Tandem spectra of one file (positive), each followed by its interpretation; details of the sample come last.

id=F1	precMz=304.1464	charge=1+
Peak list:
x 44.013; i 234; annotation CH2NO+
x 44.050; i 484; annotation C2H6N+
x 55.052; i 477
x 56.049; i 227; annotation C3H6N+
x 70.027; i 172; annotation C3H4NO+
x 84.080; i 1000; annotation C5H10N+
x 85.027; i 359; annotation C4H5O2+
x 88.038; i 422; annotation C3H6NO2+
x 96.042; i 312; annotation C5H6NO+
x 130.046; i 758
x 130.110; i 344
x 147.108; i 453
x 154.063; i 320; annotation C11H8N+
x 158.040; i 453
x 171.073; i 219
x 186.977; i 383
x 189.122; i 273; annotation C8H17N2O3+
x 199.103; i 328
x 203.998; i 250
x 216.130; i 727
x 221.996; i 438
x 262.139; i 391; annotation C10H20N3O5+ loss of C2H2O
$$$$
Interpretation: Ion formula probably C12H22N3O6+. A better scan would help confirm this. (p = 0.71). Elutes at 124 s. Energy setting: 20.

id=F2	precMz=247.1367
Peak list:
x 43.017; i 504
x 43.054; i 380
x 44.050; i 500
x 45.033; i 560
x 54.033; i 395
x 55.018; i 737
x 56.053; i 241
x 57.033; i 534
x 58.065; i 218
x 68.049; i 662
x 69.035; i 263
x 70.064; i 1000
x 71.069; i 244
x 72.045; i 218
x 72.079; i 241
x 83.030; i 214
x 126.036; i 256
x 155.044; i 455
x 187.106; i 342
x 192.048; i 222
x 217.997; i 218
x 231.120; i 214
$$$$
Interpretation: By mass alone: 72.079 C4H10N+, 70.064 C4H8N+, 69.035 C4H5O+, 58.065 C3H8N+, 57.033 C3H5O+, 55.018 C3H3O+, 54.033 C3H4N+, 45.033 C2H5O+, 44.050 C2H6N+, 43.054 C3H7+, 43.017 C2H3O+. Often a marker: 70.064 (proline immonium); isomers are possible. Candidate ion formulas, none certain: C9H19N4O4+ 0.11. Elutes at 124 s. Energy setting: 20.

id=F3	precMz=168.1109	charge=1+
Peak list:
x 56.014; i 719; annotation C2H2NO+
x 68.013; i 469; annotation C3H2NO+
x 68.049; i 875; annotation C4H6N+
x 80.050; i 1000; annotation C5H6N+ loss of C3H8N2O
x 109.075; i 641; annotation C6H9N2+ loss of C2H5NO
x 115.057; i 719
x 121.028; i 141
x 123.898; i 141
x 126.099; i 422
x 147.135; i 141
x 149.021; i 141
x 152.925; i 141
$$$$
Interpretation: Ion C8H14N3O+, likely [M+H]+ of C8H13N3O; structure open. A better scan would help confirm this. (p = 0.76). Elutes at 123 s. Energy setting: 20.
Chance of each structure for C8H13N3O [M+H]+: 12% N-[2-(1-methylimidazol-4-yl)ethyl]acetamide, CC(=O)NCCc1cn(C)cn1; 5% CC(=O)NN=C1C=CN(C)CC1 (in silico); 83% something else

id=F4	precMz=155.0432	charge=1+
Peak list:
x 40.018; i 244; annotation C2H2N+
x 41.038; i 518; annotation C3H5+
x 41.940; i 52
x 44.012; i 640; annotation CH2NO+
x 53.037; i 180; annotation C4H5+
x 54.032; i 488; annotation C3H4N+
x 56.050; i 616; annotation C3H6N+ loss of C3HNO3
x 57.056; i 134
x 67.017; i 378; annotation C4H3O+ loss of C2H4N2O2
x 67.040; i 314
x 68.048; i 1000; annotation C4H6N+ loss of C2HNO3
x 84.044; i 337; annotation C4H6NO+ loss of C2HNO2
$$$$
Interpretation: Ion C6H7N2O3+, likely [M+H]+ of C6H6N2O3; structure open. A better scan would help confirm this. (p = 0.74). Elutes at 124 s. Energy setting: 20.
Chance of each structure for C6H6N2O3 [M+H]+: 26% Acipimox, Cc1cnc(C(=O)O)c[n+]1[O-]; 74% something else

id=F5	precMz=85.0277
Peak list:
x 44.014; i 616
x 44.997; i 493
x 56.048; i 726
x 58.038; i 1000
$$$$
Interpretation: Ion formula probably C4H5O2+. Much of the strong signal is not assigned to this ion. Elutes at 123 s. Energy setting: 20.

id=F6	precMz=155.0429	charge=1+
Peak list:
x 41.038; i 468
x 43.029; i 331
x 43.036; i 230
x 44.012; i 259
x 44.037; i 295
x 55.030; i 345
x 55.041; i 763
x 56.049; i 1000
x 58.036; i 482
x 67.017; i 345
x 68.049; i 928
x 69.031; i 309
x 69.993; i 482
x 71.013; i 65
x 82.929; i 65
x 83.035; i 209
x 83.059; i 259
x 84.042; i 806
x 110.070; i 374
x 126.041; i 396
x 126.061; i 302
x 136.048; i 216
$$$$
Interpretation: By mass alone: 71.013 C3H3O2+, 56.049 C3H6N+, 55.030 C2H3N2+, 41.038 C3H5+. Candidate ion formulas, none certain: C6H7N2O3+ 0.33. Elutes at 125 s. Energy setting: 20.

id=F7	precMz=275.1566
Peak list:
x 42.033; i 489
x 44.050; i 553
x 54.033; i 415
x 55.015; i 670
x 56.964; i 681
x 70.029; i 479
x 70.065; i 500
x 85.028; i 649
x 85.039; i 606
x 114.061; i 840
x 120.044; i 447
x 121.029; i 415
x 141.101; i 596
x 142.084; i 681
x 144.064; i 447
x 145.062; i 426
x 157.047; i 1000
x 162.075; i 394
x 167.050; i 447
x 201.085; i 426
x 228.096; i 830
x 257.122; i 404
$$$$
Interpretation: By mass alone: 85.039 C3H5N2O+, 70.065 C4H8N+, 70.029 C3H4NO+, 54.033 C3H4N+, 44.050 C2H6N+, 42.033 C2H4N+. Often a marker: 70.065 (proline immonium); isomers are possible. Elutes at 124 s. Energy setting: 20.

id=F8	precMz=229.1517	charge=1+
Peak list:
x 43.017; i 12
x 44.049; i 25; annotation C2H6N+
x 45.057; i 11
x 55.018; i 13
x 58.064; i 162; annotation C3H8N+
x 59.071; i 34
x 60.080; i 200; annotation C3H10N+
x 70.064; i 260; annotation C4H8N+
x 96.043; i 11
x 96.078; i 12
x 114.054; i 22; annotation C5H8NO2+
x 114.088; i 13
x 116.069; i 17; annotation C5H10NO2+
x 124.074; i 52; annotation C7H10NO+
x 142.084; i 407; annotation C7H12NO2+ loss of C4H9NO
x 143.088; i 29
x 170.080; i 34; annotation C8H12NO3+ loss of C3H9N
x 171.075; i 13
x 229.152; i 1000; annotation precursor
$$$$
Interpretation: Tentatively Tmap, CC(C(=O)N1CCCC1C(=O)[O-])[N+](C)(C)C (C11H21N2O3, [M]+). (p = 0.69). Elutes at 124 s. Energy setting: 20.
Chance of each structure for C11H20N2O3 [M]+: 69% Tmap, CC(C(=O)N1CCCC1C(=O)[O-])[N+](C)(C)C; 31% something else

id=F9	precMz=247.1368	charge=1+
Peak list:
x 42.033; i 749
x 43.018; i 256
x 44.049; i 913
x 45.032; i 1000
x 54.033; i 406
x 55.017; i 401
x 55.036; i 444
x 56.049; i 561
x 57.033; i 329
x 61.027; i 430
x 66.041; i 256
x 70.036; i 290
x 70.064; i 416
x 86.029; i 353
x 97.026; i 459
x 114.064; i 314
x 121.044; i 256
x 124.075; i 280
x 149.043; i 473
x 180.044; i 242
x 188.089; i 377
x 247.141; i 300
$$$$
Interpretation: By mass alone: 114.064 C4H8N3O+, 70.064 C4H8N+, 61.027 C2H5O2+, 57.033 C3H5O+, 55.017 C3H3O+, 54.033 C3H4N+, 45.032 C2H5O+, 44.049 C2H6N+, 43.018 C2H3O+, 42.033 C2H4N+. Often a marker: 70.064 (proline immonium); isomers are possible. Elutes at 123 s. Energy setting: 20.

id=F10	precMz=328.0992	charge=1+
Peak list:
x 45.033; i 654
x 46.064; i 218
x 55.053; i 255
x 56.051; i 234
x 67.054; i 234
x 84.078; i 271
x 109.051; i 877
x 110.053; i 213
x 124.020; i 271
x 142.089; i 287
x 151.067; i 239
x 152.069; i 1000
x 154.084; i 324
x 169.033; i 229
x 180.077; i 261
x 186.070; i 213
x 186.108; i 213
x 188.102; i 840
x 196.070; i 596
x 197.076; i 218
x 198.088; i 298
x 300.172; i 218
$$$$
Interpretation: Mass differences fit C6H8O6 to 152.069. By mass alone: 56.051 C3H6N+, 55.053 C4H7+, 46.064 C2H8N+, 45.033 C2H5O+. Elutes at 124 s. Energy setting: 20.

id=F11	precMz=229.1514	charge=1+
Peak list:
x 42.034; i 8
x 44.051; i 11
x 57.033; i 8
x 58.064; i 181; annotation C3H8N+
x 59.072; i 16
x 60.080; i 219; annotation C3H10N+
x 70.064; i 241; annotation C4H8N+
x 71.067; i 17
x 72.081; i 12
x 96.043; i 8
x 97.085; i 8
x 114.053; i 30; annotation C5H8NO2+
x 114.090; i 28; annotation C6H12NO+
x 115.092; i 7
x 116.069; i 10
x 124.074; i 23; annotation C7H10NO+
x 126.091; i 9
x 142.084; i 331; annotation C7H12NO2+ loss of C4H9NO
x 143.084; i 16
x 144.091; i 12
x 170.078; i 38; annotation C8H12NO3+ loss of C3H9N
x 229.152; i 1000; annotation precursor
$$$$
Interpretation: Tentatively Tmap, CC(C(=O)N1CCCC1C(=O)[O-])[N+](C)(C)C (C11H21N2O3, [M]+). (p = 0.69). Elutes at 125 s. Energy setting: 20.
Chance of each structure for C11H20N2O3 [M]+: 69% Tmap, CC(C(=O)N1CCCC1C(=O)[O-])[N+](C)(C)C; 31% something else

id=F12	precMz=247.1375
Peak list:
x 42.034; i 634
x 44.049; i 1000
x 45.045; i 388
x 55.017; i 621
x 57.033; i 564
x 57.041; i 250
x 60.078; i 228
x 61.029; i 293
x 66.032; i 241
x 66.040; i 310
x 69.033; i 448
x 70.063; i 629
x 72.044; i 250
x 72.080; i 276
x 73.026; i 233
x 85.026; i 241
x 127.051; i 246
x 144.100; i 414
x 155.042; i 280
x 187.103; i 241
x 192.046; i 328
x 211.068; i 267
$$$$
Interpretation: By mass alone: 73.026 C3H5O2+, 72.080 C4H10N+, 72.044 C3H6NO+, 70.063 C4H8N+, 61.029 C2H5O2+, 57.033 C3H5O+, 55.017 C3H3O+, 44.049 C2H6N+, 42.034 C2H4N+. Often a marker: 70.063 (proline immonium); isomers are possible. Candidate ion formulas, none certain: C9H19N4O4+ 0.18. The spectrum may be mixed. Elutes at 123 s. Energy setting: 20.

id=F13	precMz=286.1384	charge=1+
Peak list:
x 40.961; i 366
x 41.039; i 293; annotation C3H5+
x 42.034; i 250; annotation C2H4N+
x 43.017; i 610; annotation C2H3O+
x 44.048; i 469; annotation C2H6N+
x 46.063; i 262; annotation C2H8N+
x 57.069; i 287; annotation C4H9+
x 68.048; i 476; annotation C4H6N+
x 70.065; i 872; annotation C4H8N+
x 85.028; i 408; annotation C4H5O2+
x 95.065; i 256
x 98.094; i 366; annotation C6H12N+
x 110.056; i 335
x 114.065; i 256; annotation C4H8N3O+
x 138.030; i 329; annotation C5H4N3O2+
x 139.085; i 305; annotation C7H11N2O+
x 142.085; i 1000; annotation C7H12NO2+
x 154.094; i 281
x 175.118; i 256
x 185.091; i 348; annotation C8H13N2O3+
x 227.100; i 378; annotation C10H15N2O4+ loss of C2H5NO
x 269.106; i 281
$$$$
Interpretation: Ion C12H20N3O5+, likely [M+H]+ of C12H19N3O5; structure open. A better scan would help confirm this. (p = 0.74). Elutes at 125 s. Energy setting: 20.
Chance of each structure for C12H19N3O5 [M+H]+: 12% CC(=O)NCCc1cn(C2OC(CO)C(O)C2O)cn1 (in silico); 88% something else

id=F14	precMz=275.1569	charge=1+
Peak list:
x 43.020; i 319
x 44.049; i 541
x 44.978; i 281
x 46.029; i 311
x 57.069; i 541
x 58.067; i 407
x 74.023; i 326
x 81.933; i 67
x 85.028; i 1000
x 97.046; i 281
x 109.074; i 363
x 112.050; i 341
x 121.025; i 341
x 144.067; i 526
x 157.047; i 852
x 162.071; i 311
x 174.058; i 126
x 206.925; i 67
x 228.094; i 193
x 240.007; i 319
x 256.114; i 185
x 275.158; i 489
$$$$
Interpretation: By mass alone: 74.023 C2H4NO2+, 57.069 C4H9+, 44.049 C2H6N+. Elutes at 124 s. Energy setting: 20.

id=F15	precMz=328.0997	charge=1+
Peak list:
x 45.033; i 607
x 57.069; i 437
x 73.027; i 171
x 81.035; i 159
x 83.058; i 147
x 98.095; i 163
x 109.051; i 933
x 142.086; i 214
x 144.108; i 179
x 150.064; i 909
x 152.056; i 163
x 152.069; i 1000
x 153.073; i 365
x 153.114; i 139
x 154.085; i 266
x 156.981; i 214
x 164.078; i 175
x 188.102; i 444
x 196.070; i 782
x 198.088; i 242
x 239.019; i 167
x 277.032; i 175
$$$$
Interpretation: Mass differences fit C6H8O6 to 152.069. By mass alone: 98.095 C6H12N+, 81.035 C5H5O+, 73.027 C3H5O2+, 57.069 C4H9+, 45.033 C2H5O+. Elutes at 122 s. Energy setting: 20.

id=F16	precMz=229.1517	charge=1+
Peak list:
x 44.049; i 18
x 58.065; i 215; annotation C3H8N+
x 59.072; i 35
x 60.080; i 321; annotation C3H10N+
x 61.083; i 11
x 70.064; i 382; annotation C4H8N+
x 71.069; i 11
x 88.039; i 11
x 96.080; i 12
x 114.053; i 50; annotation C5H8NO2+
x 114.090; i 28; annotation C6H12NO+
x 116.069; i 32; annotation C5H10NO2+
x 124.073; i 31; annotation C7H10NO+
x 125.078; i 13
x 142.084; i 503; annotation C7H12NO2+ loss of C4H9NO
x 143.086; i 24
x 170.078; i 26
x 229.152; i 1000; annotation precursor
$$$$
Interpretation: Tentatively Tmap, CC(C(=O)N1CCCC1C(=O)[O-])[N+](C)(C)C (C11H21N2O3, [M]+). (p = 0.70). Elutes at 124 s. Energy setting: 20.
Chance of each structure for C11H20N2O3 [M]+: 70% Tmap, CC(C(=O)N1CCCC1C(=O)[O-])[N+](C)(C)C; 30% something else

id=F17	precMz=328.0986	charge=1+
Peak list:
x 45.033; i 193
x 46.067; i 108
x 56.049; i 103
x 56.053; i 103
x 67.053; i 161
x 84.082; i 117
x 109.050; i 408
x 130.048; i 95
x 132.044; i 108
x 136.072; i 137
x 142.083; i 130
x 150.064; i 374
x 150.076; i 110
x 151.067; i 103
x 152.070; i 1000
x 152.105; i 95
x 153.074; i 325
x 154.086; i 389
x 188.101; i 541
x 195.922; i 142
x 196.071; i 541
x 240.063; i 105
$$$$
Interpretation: Mass differences fit C6H8O6 to 152.070. By mass alone: 84.082 C5H10N+, 56.049 C3H6N+, 45.033 C2H5O+. Candidate ion formulas, none certain: C12H19NNaO8+ 0.34. Elutes at 123 s. Energy setting: 20.

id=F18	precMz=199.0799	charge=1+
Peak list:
x 41.038; i 73; annotation C3H5+
x 42.033; i 154; annotation C2H4N+
x 43.017; i 132; annotation C2H3O+
x 43.028; i 118
x 44.013; i 48; annotation CH2NO+
x 45.044; i 170
x 54.032; i 120; annotation C3H4N+
x 55.029; i 175; annotation C2H3N2+
x 56.048; i 126; annotation C3H6N+
x 57.068; i 54; annotation C4H9+
x 58.064; i 175; annotation C3H8N+
x 69.044; i 91; annotation C3H5N2+
x 70.037; i 87
x 74.021; i 63
x 86.033; i 51
x 123.056; i 69; annotation C6H7N2O+ loss of CH4N2O2
x 124.049; i 86; annotation C5H6N3O+ loss of C2H5NO2
x 138.068; i 65
x 148.036; i 53
x 157.070; i 442; annotation C5H9N4O2+ loss of C2H2O
x 167.055; i 58; annotation C6H7N4O2+ loss of CH4O
x 181.070; i 1000; annotation C7H9N4O2+ loss of H2O
$$$$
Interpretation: Tentatively 5-Acetylamino-6-amino-3-methyluracil, CC(=O)Nc1c(N)[nH]c(=O)n(C)c1=O (C7H10N4O3, [M+H]+). (p = 0.61). Elutes at 123 s. Energy setting: 20.
Chance of each structure for C7H10N4O3 [M+H]+: 61% 5-Acetylamino-6-amino-3-methyluracil, CC(=O)Nc1c(N)[nH]c(=O)n(C)c1=O; 39% something else

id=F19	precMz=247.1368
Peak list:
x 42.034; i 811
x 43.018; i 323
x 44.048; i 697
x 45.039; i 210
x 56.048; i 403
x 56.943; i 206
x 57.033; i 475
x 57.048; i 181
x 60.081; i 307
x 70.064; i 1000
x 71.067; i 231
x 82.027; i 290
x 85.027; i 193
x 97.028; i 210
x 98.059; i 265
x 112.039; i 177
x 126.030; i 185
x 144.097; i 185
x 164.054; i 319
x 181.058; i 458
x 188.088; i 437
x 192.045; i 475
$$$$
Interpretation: By mass alone: 70.064 C4H8N+, 60.081 C3H10N+, 57.033 C3H5O+, 56.048 C3H6N+, 44.048 C2H6N+, 43.018 C2H3O+, 42.034 C2H4N+. Often a marker: 70.064 (proline immonium); isomers are possible. Elutes at 125 s. Energy setting: 20.

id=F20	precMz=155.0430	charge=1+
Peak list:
x 40.027; i 309
x 41.038; i 304; annotation C3H5+
x 44.014; i 319; annotation CH2NO+
x 45.044; i 691
x 53.004; i 196; annotation C3HO+
x 54.034; i 348; annotation C3H4N+
x 55.019; i 245; annotation C3H3O+
x 56.049; i 1000; annotation C3H6N+ loss of C3HNO3
x 57.052; i 167
x 68.049; i 588; annotation C4H6N+ loss of C2HNO3
x 69.032; i 157; annotation C4H5O+ loss of C2H2N2O2
x 70.063; i 235
x 72.053; i 289
x 76.960; i 44
x 84.042; i 294; annotation C4H6NO+ loss of C2HNO2
x 89.950; i 44
x 110.021; i 289
x 112.039; i 368; annotation C5H6NO2+ loss of HNCO
x 129.078; i 196
$$$$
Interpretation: Ion C6H7N2O3+, likely [M+H]+ of C6H6N2O3; structure open. A better scan would help confirm this. (p = 0.74). Elutes at 123 s. Energy setting: 20.
Chance of each structure for C6H6N2O3 [M+H]+: 26% Acipimox, Cc1cnc(C(=O)O)c[n+]1[O-]; 74% something else

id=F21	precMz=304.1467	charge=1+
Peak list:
x 42.033; i 583; annotation C2H4N+
x 44.048; i 428; annotation C2H6N+
x 55.932; i 286
x 61.029; i 857; annotation C2H5O2+
x 68.049; i 857; annotation C4H6N+
x 70.063; i 667
x 77.038; i 107; annotation C6H5+
x 84.081; i 1000; annotation C5H10N+
x 86.003; i 262
x 114.064; i 322; annotation C4H8N3O+
x 118.052; i 298
x 123.054; i 393; annotation C6H7N2O+
x 130.084; i 964; annotation C6H12NO2+
x 162.103; i 524
x 163.975; i 310
x 182.059; i 428
x 189.066; i 595; annotation C10H9N2O2+
x 216.136; i 322
x 245.094; i 452
x 245.110; i 500; annotation C10H17N2O5+ loss of C2H5NO
x 260.992; i 119
x 262.134; i 464
$$$$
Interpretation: Ion formula probably C12H22N3O6+. A better scan would help confirm this. (p = 0.75). Elutes at 124 s. Energy setting: 20.

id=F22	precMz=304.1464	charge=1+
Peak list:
x 41.037; i 586; annotation C3H5+
x 44.049; i 724; annotation C2H6N+
x 55.053; i 494; annotation C4H7+
x 84.081; i 632; annotation C5H10N+
x 97.077; i 425; annotation C5H9N2+
x 110.069; i 506; annotation C5H8N3+
x 112.038; i 391; annotation C5H6NO2+
x 129.100; i 632; annotation C6H13N2O+
x 147.112; i 1000; annotation C6H15N2O2+
x 152.052; i 460
x 161.067; i 437
x 162.077; i 575; annotation C6H12NO4+
x 171.927; i 448
x 188.074; i 712
x 190.116; i 471; annotation C7H16N3O3+
x 194.043; i 460; annotation C9H8NO4+
x 199.105; i 437; annotation C9H15N2O3+
x 226.116; i 414; annotation C10H16N3O3+ loss of C2H6O3
x 245.111; i 460; annotation C10H17N2O5+ loss of C2H5NO
x 252.046; i 379
x 258.137; i 609
x 262.136; i 368; annotation C10H20N3O5+ loss of C2H2O
$$$$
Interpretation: Ion formula probably C12H22N3O6+. A better scan would help confirm this. (p = 0.75). Elutes at 123 s. Energy setting: 20.

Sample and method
Organism: Homo sapiens
Acquired on: Bruker TIMS tof MS
Study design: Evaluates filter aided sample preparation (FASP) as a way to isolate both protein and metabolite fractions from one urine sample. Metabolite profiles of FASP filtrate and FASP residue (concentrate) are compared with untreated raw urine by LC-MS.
Material: urine
Extract: FASP filtrate
This injection: sample source: Urine; factor: Metabolite peak Area; chromatography: Reversed phase; Bruker Intensity Solo 1.8 C18-2 (2.1 × 100 mm 1.8 μm 90 Å)
Project: Evaluation of FASP protocol for a mass spectrometry based multiomics analysis of urine sample
